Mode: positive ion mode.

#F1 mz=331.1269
{87.0455 72 "C4H7O2+" / 89.0611 77 "C4H9O2+" / 103.0758 114 "C5H11O2+" / 111.0456 39 "C6H7O2+" / 133.0878 40 / 149.0710 93 "C8H9N2O+ (loss of C7H11NaO4)" / 155.0702 99 / 193.0971 48 / 287.1361 44 "C14H20N2NaO3+ (loss of CO2)" / 331.1262 1000 "C15H20N2NaO5+ (precursor)"}
Interpretation: Best ion formula, uncertain: C15H20N2NaO5+. Confidence 0.67. It comes off at 3.6 min.

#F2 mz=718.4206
{87.0445 101 "C4H7O2+" / 89.0602 486 "C4H9O2+" / 111.0443 204 "C6H7O2+" / 133.0859 253 / 137.0597 109 "C8H9O2+" / 155.0702 1000 / 173.0808 586 "C8H13O4+" / 217.1068 288 "C10H17O5+" / 261.1330 326 "C12H21O6+" / 305.1591 146 "C14H25O7+"}
Interpretation: Ion C32H64NO16+, likely [M+NH4]+ of C32H60O16; structure open. Confidence 0.85. It comes off at 3.7 min.

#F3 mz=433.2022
{83.0497 70 "C5H7O+" / 89.0602 124 "C4H9O2+" / 103.0757 84 "C5H11O2+" / 111.0443 161 "C6H7O2+" / 155.0702 1000 / 156.0735 99 / 173.0808 224 "C8H13O4+" / 217.1069 156 "C10H17O5+" / 389.1802 75 "C18H29O9+ (loss of C2H4O)" / 433.2033 271 "C20H33O10+ (precursor)"}
Interpretation: Tentatively 1,4,7,14,17,20-hexaoxacyclohexacosane-8,13,21,26-tetrone, O=C1CCCCC(=O)OCCOCCOC(=O)CCCCC(=O)OCCOCCO1 (C20H32O10, [M+H]+). Class: Carboxylic acids and derivatives. Confidence 0.65. It comes off at 3.8 min.
Structure candidates for C20H32O10 [M+H]+, most likely first: 1,4,7,14,17,20-hexaoxacyclohexacosane-8,13,21,26-tetrone, O=C1CCCCC(=O)OCCOCCOC(=O)CCCCC(=O)OCCOCCO1 (0.65) | other (0.35)

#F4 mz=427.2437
{83.0860 447 "C6H11+" / 89.0601 417 "C4H9O2+" / 103.0756 448 "C5H11O2+" / 117.0911 216 "C6H13O2+" / 133.0858 230 / 175.0500 183 "C9H7N2O2+" / 193.0606 1000 "C9H9N2O3+" / 211.0710 269 "C9H11N2O4+" / 251.1022 750 "C12H15N2O4+ (loss of C9H20O3)" / 327.1545 161 "C15H23N2O6+ (loss of C6H12O)"}
Interpretation: Best ion formula, uncertain: C21H35N2O7+. Confidence 0.81. It comes off at 3.9 min.

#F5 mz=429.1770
{89.0602 416 / 103.0757 382 "C5H11O2+" / 107.0706 366 "C4H11O3+" / 133.0860 134 / 149.0709 1000 "C8H9N2O+" / 193.0971 652 "C10H13N2O2+" / 219.0763 965 "C11H11N2O3+" / 220.0796 129 / 281.1129 214 "C13H17N2O5+ (loss of C8H8N2O)" / 323.1135 148 "C17H15N4O3+ (loss of C4H10O3)"}
Interpretation: Best ion formula, uncertain: C21H25N4O6+. Confidence 0.56. It comes off at 3.7 min.
Structure candidates for C21H24N4O6 [M+H]+, most likely first: Cc1ccc(NC(=O)Nc2ccc(C)c(NC(=O)OCCOCCO)c2)cc1N=C=O (in silico) (0.14) | other (0.86)

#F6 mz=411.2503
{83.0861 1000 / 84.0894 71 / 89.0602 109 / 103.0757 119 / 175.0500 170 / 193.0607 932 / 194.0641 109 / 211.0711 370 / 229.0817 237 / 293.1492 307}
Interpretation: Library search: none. Tentative formulas, best first: C21H35N2O6+ 0.55. Top candidate: [M+H]+ of C21H34N2O6. Under C21H35N2O6+: fragment formulas: 293.1492 C15H21N2O4+, 229.0817 C9H13N2O5+, 211.0711 C9H11N2O4+, 193.0607 C9H9N2O3+, 175.0500 C9H7N2O2+, 103.0757 C5H11O2+, 83.0861 C6H11+. It comes off at 3.8 min.

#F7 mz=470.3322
{87.0446 68 "C4H7O2+" / 89.0602 127 "C4H9O2+" / 103.0757 1000 "C5H11O2+" / 117.0911 42 "C6H13O2+" / 133.0860 81 / 147.1014 339 "C7H15O3+" / 297.1902 42 "C13H29O7+ (loss of C9H19NO2)" / 470.3320 439 "C22H48NO9+ (precursor)"}
Interpretation: Best ion formula, uncertain: C22H48NO9+. This ion alone may not settle the call. Confidence 0.71. It comes off at 3.7 min.

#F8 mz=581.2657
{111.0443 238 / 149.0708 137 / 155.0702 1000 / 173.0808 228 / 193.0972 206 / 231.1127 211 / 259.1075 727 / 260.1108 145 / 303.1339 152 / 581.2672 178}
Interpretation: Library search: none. Tentative formulas, best first: C27H41N4O8S+ 0.12. It comes off at 3.9 min.

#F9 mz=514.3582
{87.0444 48 "C4H7O2+" / 89.0602 119 "C4H9O2+" / 103.0757 1000 "C5H11O2+" / 117.0913 56 "C6H13O2+" / 133.0860 60 / 147.1015 343 "C7H15O3+" / 155.0703 48 / 217.1071 76 "C10H17O5+" / 219.0763 75 / 514.3585 498 "C24H52NO10+ (precursor)"}
Interpretation: Best ion formula, uncertain: C24H52NO10+. This ion alone may not settle the call. Confidence 0.51. It comes off at 3.8 min.

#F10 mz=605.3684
{87.0445 104 "C4H7O2+" / 89.0602 616 "C4H9O2+" / 103.0757 1000 "C5H11O2+" / 104.0790 80 / 117.0911 65 "C6H13O2+" / 123.0918 92 / 133.0860 327 / 147.1015 307 "C7H15O3+" / 167.1177 108 / 177.1119 64 "C8H17O4+"}
Interpretation: Tentatively COCCOCCOCCOCCOCCOCCOCCOCCOCCOCCOCCOCCOCCO (C27H56O14, [M+H]+). Class: Organooxygen compounds. This scan alone may not settle the call. Confidence 0.54. It comes off at 3.9 min.
Structure candidates for C27H56O14 [M+H]+, most likely first: COCCOCCOCCOCCOCCOCCOCCOCCOCCOCCOCCOCCOCCO (0.54) | other (0.46)

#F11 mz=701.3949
{87.0445 113 "C4H7O2+" / 89.0602 500 "C4H9O2+" / 111.0443 207 "C6H7O2+" / 133.0859 232 / 137.0596 93 "C8H9O2+" / 155.0702 1000 / 173.0808 517 "C8H13O4+" / 217.1068 242 "C10H17O5+" / 261.1330 252 "C12H21O6+" / 305.1591 83 "C14H25O7+"}
Interpretation: Best ion formula, uncertain: C32H61O16+. Confidence 0.85. It comes off at 3.8 min.

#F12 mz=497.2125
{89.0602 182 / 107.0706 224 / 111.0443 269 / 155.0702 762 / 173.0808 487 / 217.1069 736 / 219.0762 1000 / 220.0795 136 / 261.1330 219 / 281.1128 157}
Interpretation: Probably not a sample metabolite as such: magnesium adduct ion, MgC17H37N4O9S+. Confidence 0.82. It comes off at 3.8 min.

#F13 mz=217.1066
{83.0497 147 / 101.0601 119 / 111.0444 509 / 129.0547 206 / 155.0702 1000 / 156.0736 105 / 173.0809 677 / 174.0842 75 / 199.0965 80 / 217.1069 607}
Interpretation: Best ion formula, uncertain: C11H13N4O+. May be an in-source fragment. It comes off at 3.9 min.

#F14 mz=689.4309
{85.0653 259 "C5H9O+" / 87.0446 524 "C4H7O2+" / 89.0602 340 "C4H9O2+" / 103.0757 1000 "C5H11O2+" / 104.0790 62 / 117.0912 140 "C6H13O2+" / 129.0911 258 "C7H13O2+" / 133.0859 170 / 147.1015 256 "C7H15O3+" / 173.1170 80 "C9H17O3+"}
Interpretation: Best ion formula, uncertain: C32H65O15+. Confidence 0.86. It comes off at 3.7 min.

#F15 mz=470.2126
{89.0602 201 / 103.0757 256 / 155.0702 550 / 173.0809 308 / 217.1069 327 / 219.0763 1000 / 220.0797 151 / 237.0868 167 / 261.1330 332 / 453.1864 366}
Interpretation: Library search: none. Tentative formulas, best first: C25H32N3O4S+ 0.40; C19H33N3NaO9+ 0.11. Losses from the precursor: NH3 to 453.1864. By mass alone: 89.0602 C4H9O2+. It comes off at 3.7 min.

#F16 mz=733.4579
{85.0653 220 "C5H9O+" / 87.0446 555 "C4H7O2+" / 89.0602 334 "C4H9O2+" / 103.0757 1000 "C5H11O2+" / 104.0790 52 / 117.0912 156 "C6H13O2+" / 129.0911 250 "C7H13O2+" / 133.0860 180 / 147.1015 276 "C7H15O3+" / 173.1171 80 "C9H17O3+"}
Interpretation: Best ion formula, uncertain: C34H69O16+. Confidence 0.50. It comes off at 3.8 min.
Structure candidates for C34H68O16 [M+H]+, most likely first: C=CCOCCOCCOCCOCCOCCOCCOCCOCCOCCOCCOCCOCCOCCOCCOCCOC (0.31) | COCCOCCOCCOCCOCCOCCOCCOCCOCCOCCOCCOCCOCCOCCOC1CCCCO1 (in silico) (0.03) | other (0.66)

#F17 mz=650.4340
{89.0602 125 "C4H9O2+" / 103.0757 1000 "C5H11O2+" / 104.0790 56 / 133.0860 78 / 147.1015 443 "C7H15O3+" / 219.0762 129}
Interpretation: Ion C29H64NO14+, likely [M+NH4]+ of C29H60O14; structure open. Class: Organooxygen compounds. Confidence 0.84. It comes off at 3.7 min.
Structure candidates for C29H60O14 [M+NH4]+, most likely first: CCOCCOCCOCCOCCOCCOCCOCCOCCOCCOCCOCCOCCOCCOC (0.23) | other (0.77)

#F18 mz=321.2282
{75.1003 370 / 89.0601 87 / 100.0761 350 "C5H10NO+" / 103.0757 150 "C5H11O2+" / 155.0723 142 / 173.0832 172 "C9H9N4+ (loss of C8H20O2)" / 217.1070 283 / 248.1391 734 "C13H18N3O2+ (loss of C4H11N)" / 249.1427 135 / 321.2282 1000 "C17H29N4O2+ (precursor)"}
Interpretation: [M+H]+ of C17H28N4O2; a weak lead is CCN(CC)C(=O)Nc1ccc(C)c(NC(=O)N(CC)CC)c1 or something close to it. Confidence 0.50. It comes off at 3.9 min.
Structure candidates for C17H28N4O2 [M+H]+, most likely first: CCN(CC)C(=O)Nc1ccc(C)c(NC(=O)N(CC)CC)c1 (0.31) | CCN(CC)C(=O)Nc1cccc(NC(=O)N(CC)CC)c1C (0.04) | other (0.65)

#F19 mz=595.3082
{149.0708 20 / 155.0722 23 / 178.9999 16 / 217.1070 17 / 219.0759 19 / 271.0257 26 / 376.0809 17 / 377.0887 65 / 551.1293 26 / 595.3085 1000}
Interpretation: Ion formula C26H52KO12+; adduct and structure open. This ion alone may not settle the call. It comes off at 3.9 min.

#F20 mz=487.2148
{87.0446 10 "C4H7O2+" / 89.0602 36 "C4H9O2+" / 103.0757 114 "C5H11O2+" / 117.0913 7 "C6H13O2+" / 133.0860 24 / 147.1014 38 "C7H15O3+" / 177.1120 8 "C8H17O4+" / 399.1607 6 "C17H28NaO9+ (loss of C4H8O2)" / 487.2147 1000 "C21H36NaO11+ (precursor)"}
Interpretation: Ion C21H36NaO11+, likely [M+Na]+ of C21H36O11; structure open. This ion alone may not settle the call. Confidence 0.89. It comes off at 3.9 min.

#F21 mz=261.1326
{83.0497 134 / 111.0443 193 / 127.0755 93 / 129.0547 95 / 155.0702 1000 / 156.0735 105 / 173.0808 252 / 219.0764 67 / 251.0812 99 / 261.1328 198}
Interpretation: Probably not a sample metabolite as such: magnesium adduct ion, MgC12H19N3O2+. Confidence 0.65. It comes off at 4.0 min.

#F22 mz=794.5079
{85.0654 230 "C5H9O+" / 87.0446 509 "C4H7O2+" / 89.0602 331 "C4H9O2+" / 103.0757 1000 "C5H11O2+" / 117.0912 154 "C6H13O2+" / 129.0911 274 "C7H13O2+" / 133.0860 179 / 147.1015 348 "C7H15O3+" / 173.1197 107 / 794.5099 111 "C36H76NO17+ (precursor)"}
Interpretation: Best ion formula, uncertain: C36H76NO17+. Confidence 0.78. It comes off at 3.9 min.
Structure candidates for C36H72O17 [M+NH4]+, most likely first: C=CCOCCOCCOCCOCCOCCOCCOCCOCCOCCOCCOCCOCCOCCOCCOCCOCCOC (0.39) | C=COCCCOCCOCCOCCOCCOCCOCCOCCOCCOCCOCCOCCOCCOCCOCCOCCOC (0.06) | other (0.55)

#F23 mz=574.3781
{87.0446 77 "C4H7O2+" / 87.0810 45 "C5H11O+" / 89.0602 178 "C4H9O2+" / 103.0757 1000 "C5H11O2+" / 104.0790 50 / 117.0912 77 "C6H13O2+" / 133.0860 102 / 147.1015 278 "C7H15O3+" / 167.0814 46 / 574.3791 73 "C26H56NO12+ (precursor)"}
Interpretation: Tentatively C=CCOCCOCCOCCOCCOCCOCCOCCOCCOCCOCCOCCOC (C26H52O12, [M+NH4]+). Class: Organooxygen compounds. Confidence 0.50. It comes off at 3.9 min.
Structure candidates for C26H52O12 [M+NH4]+, most likely first: C=CCOCCOCCOCCOCCOCCOCCOCCOCCOCCOCCOCCOC (0.50) | COCCOCCOCCOCCOCCOCCOCCOCCOCCOCCOC1CCCCO1 (0.06) | COCCOCCOCCOCCOCCOCCOCCOCCOCCOCCC(=O)OC(C)(C)C (0.05) | other (0.39)

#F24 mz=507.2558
{111.0446 5 "C6H7O2+" / 155.0702 10 / 217.1071 5 "C10H17O5+" / 507.2565 1000 "C22H44KO10+ (precursor)"}
Interpretation: Ion C22H44KO10+, likely [M+K]+ of C22H44O10; structure open. This ion alone may not settle the call. Confidence 0.72. It comes off at 3.8 min.

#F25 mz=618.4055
{85.0653 249 "C5H9O+" / 87.0446 491 "C4H7O2+" / 89.0602 271 "C4H9O2+" / 103.0757 1000 "C5H11O2+" / 117.0912 120 "C6H13O2+" / 129.0911 307 "C7H13O2+" / 133.0859 190 / 147.1015 338 "C7H15O3+" / 173.1172 148 "C9H17O3+" / 618.4055 159 "C28H60NO13+ (precursor)"}
Interpretation: Tentatively C=CCOCCOCCOCCOCCOCCOCCOCCOCCOCCOCCOCCOCCOC (C28H56O13, [M+NH4]+). Class: Organooxygen compounds. Confidence 0.58. It comes off at 3.6 min.
Structure candidates for C28H56O13 [M+NH4]+, most likely first: C=CCOCCOCCOCCOCCOCCOCCOCCOCCOCCOCCOCCOCCOC (0.58) | COCCOCCOCCOCCOCCOCCOCCOCCOCCOCCOCCOC1CCCCO1 (0.05) | C=COCCCOCCOCCOCCOCCOCCOCCOCCOCCOCCOCCOCCOC (0.03) | other (0.34)

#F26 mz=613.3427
{89.0602 412 "C4H9O2+" / 111.0443 217 "C6H7O2+" / 133.0860 202 / 137.0597 86 "C8H9O2+" / 155.0702 1000 / 156.0735 97 / 173.0808 551 "C8H13O4+" / 217.1069 271 "C10H17O5+" / 261.1330 256 "C12H21O6+" / 305.1591 83 "C14H25O7+"}
Interpretation: Best ion formula, uncertain: C28H53O14+. Confidence 0.90. It comes off at 3.6 min.

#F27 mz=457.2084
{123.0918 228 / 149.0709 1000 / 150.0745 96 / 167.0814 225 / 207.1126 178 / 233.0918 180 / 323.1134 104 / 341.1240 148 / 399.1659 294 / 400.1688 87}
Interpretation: Best ion formula, uncertain: C20H34NaO10+. This ion alone may not settle the call. Much of the strong signal is not assigned to this ion. It comes off at 3.8 min.

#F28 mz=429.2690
{87.0446 66 "C4H7O2+" / 89.0602 928 "C4H9O2+" / 90.0634 44 / 103.0757 1000 "C5H11O2+ (*CCOCCOC)" / 104.0790 62 / 133.0860 491 / 147.1015 239 "C7H15O3+ (*CCOCCOCCOC)" / 177.1121 91 "C8H17O4+"}
Interpretation: Likely nonaethylene glycol monomethyl ether, COCCOCCOCCOCCOCCOCCOCCOCCOCCO (C19H40O10, [M+H]+). Class: Organooxygen compounds. Confidence 0.76. It comes off at 3.8 min.
Structure candidates for C19H40O10 [M+H]+, most likely first: nonaethylene glycol monomethyl ether, COCCOCCOCCOCCOCCOCCOCCOCCOCCO (0.76) | other (0.24)

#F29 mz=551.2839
{111.0442 12 "C6H7O2+" / 155.0701 14 / 201.0756 7 "C9H13O5+" / 217.1068 6 "C10H17O5+" / 273.0965 31 "C12H17O7+" / 495.2759 5 / 551.2825 1000 "C24H48KO11+ (precursor)"}
Interpretation: Ion C24H48KO11+, likely [M+K]+ of C24H48O11; structure open. This ion alone may not settle the call. Confidence 0.87. It comes off at 3.9 min.

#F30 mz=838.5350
{85.0654 246 "C5H9O+" / 87.0446 563 "C4H7O2+" / 89.0602 349 "C4H9O2+" / 103.0757 1000 "C5H11O2+" / 117.0912 191 "C6H13O2+" / 129.0911 300 "C7H13O2+" / 133.0859 228 / 147.1014 321 "C7H15O3+" / 173.1170 115 "C9H17O3+" / 838.5353 123 "C38H80NO18+ (precursor)"}
Interpretation: Ion C38H80NO18+, likely [M+NH4]+ of C38H76O18; structure open. Confidence 0.74. It comes off at 3.9 min.
Structure candidates for C38H76O18 [M+NH4]+, most likely first: C=CCOCCOCCOCCOCCOCCOCCOCCOCCOCCOCCOCCOCCOCCOCCOCCOCCOCCOC (0.32) | C=COCCCOCCOCCOCCOCCOCCOCCOCCOCCOCCOCCOCCOCCOCCOCCOCCOCCOC (0.05) | other (0.63)

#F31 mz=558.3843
{87.0445 53 "C4H7O2+" / 89.0602 175 "C4H9O2+" / 103.0757 1000 "C5H11O2+" / 117.0913 69 "C6H13O2+" / 133.0860 88 / 147.1015 327 "C7H15O3+" / 155.0701 51 / 219.0763 59 / 558.3842 578 "C26H56NO11+ (precursor)"}
Interpretation: Ion C26H56NO11+, likely [M+NH4]+ of C26H52O11; structure open. Confidence 0.86. It comes off at 3.9 min.
Structure candidates, most likely first: COCCOCCOCCOCCOCCOCCOCCOCCOCCCCC(=O)OC(C)(C)C as [M+NH4]+ (in silico) (0.08) | CCCNCCOCCOCCOCCOCCOCCOCCOCCOCCOCCOCCOC as [M+H]+ (0.07) | COCCOCCOCCOCCOCCOCCOCCOCCOC(C)C(=O)OC(C)CC(C)C as [M+NH4]+ (0.03) | other (0.82)

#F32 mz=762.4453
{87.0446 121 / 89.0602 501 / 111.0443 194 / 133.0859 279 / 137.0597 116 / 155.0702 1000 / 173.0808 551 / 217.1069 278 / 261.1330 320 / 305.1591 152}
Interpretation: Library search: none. No formula scored well. By mass alone: 89.0602 C4H9O2+, 87.0446 C4H7O2+. It comes off at 3.8 min.

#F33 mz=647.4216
{87.0446 138 "C4H7O2+" / 87.0810 186 "C5H11O+" / 89.0602 1000 "C4H9O2+" / 103.0758 918 "C5H11O2+" / 117.0912 131 "C6H13O2+" / 131.1068 205 "C7H15O2+" / 133.0877 330 / 147.1016 276 "C7H15O3+" / 155.0723 133 / 193.0971 90}
Interpretation: Best ion formula, uncertain: C30H63O14+. Confidence 0.55. It comes off at 3.9 min.
Structure candidates for C30H62O14 [M+H]+, most likely first: CCCOCCOCCOCCOCCOCCOCCOCCOCCOCCOCCOCCOCCOCCOC (0.08) | COCCOCCOCCOCCOCCOCCOCCOCCOCCOCCOCCOCCOCCOC(C)C (in silico) (0.04) | other (0.88)

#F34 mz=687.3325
{111.0443 214 "C6H7O2+" / 149.0709 305 "C8H9N2O+" / 155.0702 1000 / 173.0808 380 "C8H13O4+" / 193.0971 312 "C10H13N2O2+" / 217.1069 553 "C10H17O5+" / 259.1074 328 "C14H15N2O3+" / 261.1331 147 "C12H21O6+" / 365.1703 237 "C18H25N2O6+" / 433.2065 336}
Interpretation: Best ion formula, uncertain: C32H51N2O14+. Confidence 0.85. It comes off at 3.9 min.

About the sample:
Organism or sample type: Homo sapiens
Instrument: Q Exactive
Study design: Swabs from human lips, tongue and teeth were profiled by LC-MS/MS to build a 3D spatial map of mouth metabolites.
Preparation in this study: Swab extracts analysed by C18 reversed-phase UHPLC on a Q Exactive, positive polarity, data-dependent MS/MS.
Method: C18 RP-UHPLC, Q Exactive, positive mode
Material: mouth swab
Title: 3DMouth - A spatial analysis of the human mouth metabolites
